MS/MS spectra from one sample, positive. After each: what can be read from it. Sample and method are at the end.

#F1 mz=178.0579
25-100%:
178.058 [C6H9N3NaO2+ precursor]
0-25%:
58.066 [C3H8N+ (C3HN2NaO2 lost)]; 60.081; 88.022; 91.054; 102.092; 119.049; 133.037 [C5H6N2NaO+ (CH3NO lost)]; 134.068 [C5H9N3Na+ (CO2 lost)]; 160.047
Annotation: [M+Na]+ of C6H9N3O2; best candidate, uncertain: histidine, NC(Cc1c[nH]cn1)C(=O)O. Likely class: Carboxylic acids and derivatives. Estimated probability 0.57. RT 537 s.
Chance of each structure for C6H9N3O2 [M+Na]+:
57% histidine, NC(Cc1c[nH]cn1)C(=O)O
3% NC(Cc1cn2n1C2)C(=O)O
40% something else

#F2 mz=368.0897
25-100%:
200.040 [C11H8N2S+•]
0-25%:
132.102; 191.040 [C10H9NOS+•]; 368.092 [C15H18N3O6S+ precursor]
Annotation: Best ion formula, uncertain: C15H18N3O6S+. Estimated probability 0.51. RT 543 s.
Chance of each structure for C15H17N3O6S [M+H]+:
11% Betiatide, O=C(O)CNC(=O)CNC(=O)CNC(=O)CSC(=O)c1ccccc1
89% something else

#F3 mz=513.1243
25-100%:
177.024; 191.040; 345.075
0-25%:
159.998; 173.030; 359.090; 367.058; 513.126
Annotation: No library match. Ranked ion formulas (unconfirmed): C26H22N2NaO8+ (100% of fragment height). RT 540 s.

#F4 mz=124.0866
25-100%:
83.061 [C4H7N2+ (C2H3N lost)]; 95.061 [C5H7N2+ (CH3N lost)]; 119.019; 124.087 [C6H10N3+ precursor]
0-25%:
56.050 [C3H6N+ (C3H4N2 lost)]; 68.050; 80.050; 93.045; 96.045; 96.068; 97.076 [C5H9N2+ (HCN lost)]; 101.009; 107.060 [C6H7N2+ (NH3 lost)]; 109.063 [C5H7N3+•]
Annotation: Composition C6H10N3+; not identified further. A better scan would help confirm this. Estimated probability 0.97. RT 539 s.

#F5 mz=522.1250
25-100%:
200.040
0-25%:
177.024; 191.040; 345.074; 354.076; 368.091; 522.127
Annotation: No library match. Ranked ion formulas (unconfirmed): C27H21N3NaO7+ (100% of fragment height). RT 545 s.

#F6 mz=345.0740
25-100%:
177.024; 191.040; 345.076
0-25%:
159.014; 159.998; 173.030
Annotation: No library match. Ranked ion formulas (unconfirmed): C13H17N2O7S+ (100% of fragment height). If right, neutral C13H16N2O7S, [M+H]+. RT 540 s.

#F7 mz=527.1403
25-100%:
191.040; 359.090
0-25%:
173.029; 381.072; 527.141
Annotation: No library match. Ranked ion formulas (unconfirmed): C27H24N2NaO8+ (100% of fragment height). RT 545 s.

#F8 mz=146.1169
25-100%:
60.081 [C3H10N+ (C4H6O2 lost)]; 87.044 [C4H7O2+ (C3H9N lost)]; 146.117 [C7H16NO2+ precursor]
Annotation: Composition C7H16NO2+; not identified further. Estimated probability 1.00. RT 544 s.
Chance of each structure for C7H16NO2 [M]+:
41% Deoxycarnitine, C[N+](C)(C)CCCC(=O)O
32% Acetylcholine, CC(=O)OCC[N+](C)(C)C
27% something else

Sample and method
Organism or sample type: Homo sapiens
Instrument: Q-Exactive HF
Sample metadata: treatment: before mindfulness training (control); time: before training
Dataset: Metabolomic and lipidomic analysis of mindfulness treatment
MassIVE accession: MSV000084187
